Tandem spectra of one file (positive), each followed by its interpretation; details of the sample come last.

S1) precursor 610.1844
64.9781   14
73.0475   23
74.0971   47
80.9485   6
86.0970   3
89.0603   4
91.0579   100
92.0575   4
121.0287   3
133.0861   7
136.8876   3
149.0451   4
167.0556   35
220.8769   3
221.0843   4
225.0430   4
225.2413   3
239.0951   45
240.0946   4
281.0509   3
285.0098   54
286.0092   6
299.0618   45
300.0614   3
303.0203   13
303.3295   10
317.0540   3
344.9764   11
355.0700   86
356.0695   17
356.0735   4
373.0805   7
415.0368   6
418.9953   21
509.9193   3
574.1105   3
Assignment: Reads as siloxane background ion. Estimated probability 0.95. Observed at 28.9 min.

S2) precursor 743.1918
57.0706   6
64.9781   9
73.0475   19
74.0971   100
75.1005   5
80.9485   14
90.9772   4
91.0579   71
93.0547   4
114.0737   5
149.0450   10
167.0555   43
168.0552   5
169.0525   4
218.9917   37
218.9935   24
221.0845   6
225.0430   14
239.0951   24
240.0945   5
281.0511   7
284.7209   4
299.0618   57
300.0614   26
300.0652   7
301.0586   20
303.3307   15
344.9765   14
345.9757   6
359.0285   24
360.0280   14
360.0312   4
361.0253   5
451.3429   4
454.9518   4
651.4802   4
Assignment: No confident match or formula. Observed at 28.9 min.

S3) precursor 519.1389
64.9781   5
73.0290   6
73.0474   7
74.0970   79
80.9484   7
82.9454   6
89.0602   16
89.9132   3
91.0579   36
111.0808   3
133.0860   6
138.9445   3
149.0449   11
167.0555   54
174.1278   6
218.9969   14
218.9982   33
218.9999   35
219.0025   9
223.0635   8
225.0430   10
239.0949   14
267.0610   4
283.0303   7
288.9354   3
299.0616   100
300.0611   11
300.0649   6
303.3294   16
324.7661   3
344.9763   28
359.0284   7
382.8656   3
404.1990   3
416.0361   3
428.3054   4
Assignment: Reads as siloxane background ion. Estimated probability 0.95. Observed at 29.2 min.

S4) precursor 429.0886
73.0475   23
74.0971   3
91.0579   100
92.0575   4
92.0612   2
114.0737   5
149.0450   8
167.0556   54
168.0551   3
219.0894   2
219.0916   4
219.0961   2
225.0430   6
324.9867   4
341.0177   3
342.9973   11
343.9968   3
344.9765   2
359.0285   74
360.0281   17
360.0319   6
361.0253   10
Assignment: Reads as siloxane background ion. Estimated probability 0.95. Observed at 28.8 min.

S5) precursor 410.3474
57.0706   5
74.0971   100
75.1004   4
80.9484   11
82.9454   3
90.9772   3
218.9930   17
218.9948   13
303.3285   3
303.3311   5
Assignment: No confident match or formula. Observed at 28.7 min.

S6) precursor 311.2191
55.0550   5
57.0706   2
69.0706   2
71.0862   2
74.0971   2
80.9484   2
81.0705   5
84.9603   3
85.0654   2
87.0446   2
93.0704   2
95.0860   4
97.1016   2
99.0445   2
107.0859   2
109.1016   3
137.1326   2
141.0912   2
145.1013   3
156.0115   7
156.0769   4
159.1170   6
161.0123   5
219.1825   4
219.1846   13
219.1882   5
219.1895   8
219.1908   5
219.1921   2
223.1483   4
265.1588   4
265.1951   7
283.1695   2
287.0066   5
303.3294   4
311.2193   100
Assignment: No annotation. Observed at 28.9 min.

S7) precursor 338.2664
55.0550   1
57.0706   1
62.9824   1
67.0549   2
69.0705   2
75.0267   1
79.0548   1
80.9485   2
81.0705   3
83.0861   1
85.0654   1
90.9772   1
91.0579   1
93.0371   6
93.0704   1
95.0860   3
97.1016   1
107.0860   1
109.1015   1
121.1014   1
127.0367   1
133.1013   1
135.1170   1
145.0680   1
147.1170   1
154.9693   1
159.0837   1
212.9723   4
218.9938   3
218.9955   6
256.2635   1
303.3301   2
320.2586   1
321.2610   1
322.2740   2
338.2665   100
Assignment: No confident match or formula. Observed at 28.8 min.

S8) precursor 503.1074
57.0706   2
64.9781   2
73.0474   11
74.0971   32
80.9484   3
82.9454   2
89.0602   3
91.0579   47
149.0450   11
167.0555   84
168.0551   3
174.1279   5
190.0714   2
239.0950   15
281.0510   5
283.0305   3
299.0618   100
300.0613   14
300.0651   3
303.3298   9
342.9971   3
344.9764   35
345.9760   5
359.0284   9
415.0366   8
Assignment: Reads as siloxane background ion. Estimated probability 0.95. Observed at 28.7 min.

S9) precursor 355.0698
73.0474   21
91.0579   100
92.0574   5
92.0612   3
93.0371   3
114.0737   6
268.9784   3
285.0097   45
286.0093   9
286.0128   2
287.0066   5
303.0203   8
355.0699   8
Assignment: Reads as siloxane background ion. Estimated probability 0.95. Observed at 28.7 min.

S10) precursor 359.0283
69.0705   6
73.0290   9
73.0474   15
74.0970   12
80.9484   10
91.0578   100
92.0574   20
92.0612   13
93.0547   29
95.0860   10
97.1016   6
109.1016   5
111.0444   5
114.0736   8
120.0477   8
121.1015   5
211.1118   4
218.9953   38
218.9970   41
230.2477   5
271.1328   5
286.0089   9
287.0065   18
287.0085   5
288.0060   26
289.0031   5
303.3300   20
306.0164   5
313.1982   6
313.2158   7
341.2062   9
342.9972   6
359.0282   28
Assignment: Not annotated. Observed at 29.2 min.

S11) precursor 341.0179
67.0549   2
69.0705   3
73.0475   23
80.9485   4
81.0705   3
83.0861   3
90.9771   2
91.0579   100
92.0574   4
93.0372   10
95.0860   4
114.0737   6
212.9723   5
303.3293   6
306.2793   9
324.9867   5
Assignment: Formula candidates: C14H14ClN2O2S2+ (score 0.25, explains 54%). Observed at 28.7 min.

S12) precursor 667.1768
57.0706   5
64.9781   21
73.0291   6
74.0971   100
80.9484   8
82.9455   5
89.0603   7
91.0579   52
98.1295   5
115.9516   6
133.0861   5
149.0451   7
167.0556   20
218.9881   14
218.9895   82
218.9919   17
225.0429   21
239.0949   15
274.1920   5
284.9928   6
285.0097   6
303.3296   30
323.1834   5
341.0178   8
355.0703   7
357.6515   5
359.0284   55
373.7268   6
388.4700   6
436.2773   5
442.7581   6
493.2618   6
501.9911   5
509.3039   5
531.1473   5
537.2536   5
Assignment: Not annotated. Observed at 28.6 min.

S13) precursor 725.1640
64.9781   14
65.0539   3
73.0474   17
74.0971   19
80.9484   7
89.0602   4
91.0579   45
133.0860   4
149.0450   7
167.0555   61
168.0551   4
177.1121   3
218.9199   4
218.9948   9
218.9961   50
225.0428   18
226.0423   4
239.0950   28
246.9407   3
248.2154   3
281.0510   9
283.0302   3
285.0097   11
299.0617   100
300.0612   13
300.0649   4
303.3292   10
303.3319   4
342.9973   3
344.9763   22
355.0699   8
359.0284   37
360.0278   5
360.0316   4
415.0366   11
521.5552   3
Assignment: Reads as siloxane background ion. Estimated probability 0.95. Observed at 29.0 min.

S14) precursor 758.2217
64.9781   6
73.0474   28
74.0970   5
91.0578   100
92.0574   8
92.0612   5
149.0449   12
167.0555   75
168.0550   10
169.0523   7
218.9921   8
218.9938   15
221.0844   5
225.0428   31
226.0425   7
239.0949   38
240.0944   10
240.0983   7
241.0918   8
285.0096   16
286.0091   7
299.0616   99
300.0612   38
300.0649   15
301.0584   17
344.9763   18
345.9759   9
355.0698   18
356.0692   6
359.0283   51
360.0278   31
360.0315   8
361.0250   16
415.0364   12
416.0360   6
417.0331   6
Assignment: Reads as siloxane background ion. Estimated probability 0.95. Observed at 29.1 min.

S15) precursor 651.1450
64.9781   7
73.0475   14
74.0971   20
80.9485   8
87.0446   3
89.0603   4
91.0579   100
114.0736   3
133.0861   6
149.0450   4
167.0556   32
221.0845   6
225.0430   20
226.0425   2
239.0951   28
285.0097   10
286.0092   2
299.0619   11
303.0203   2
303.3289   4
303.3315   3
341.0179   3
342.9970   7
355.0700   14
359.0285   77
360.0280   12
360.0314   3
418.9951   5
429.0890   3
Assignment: Reads as siloxane background ion. Estimated probability 0.95. Observed at 28.7 min.

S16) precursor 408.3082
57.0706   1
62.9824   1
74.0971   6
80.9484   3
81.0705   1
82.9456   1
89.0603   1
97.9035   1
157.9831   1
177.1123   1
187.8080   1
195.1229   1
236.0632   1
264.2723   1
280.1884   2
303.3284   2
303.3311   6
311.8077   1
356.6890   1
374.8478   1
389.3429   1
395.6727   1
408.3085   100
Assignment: No annotation. Observed at 29.0 min.

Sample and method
Acquired on: Q Exactive HF
Run type: blank
Dataset: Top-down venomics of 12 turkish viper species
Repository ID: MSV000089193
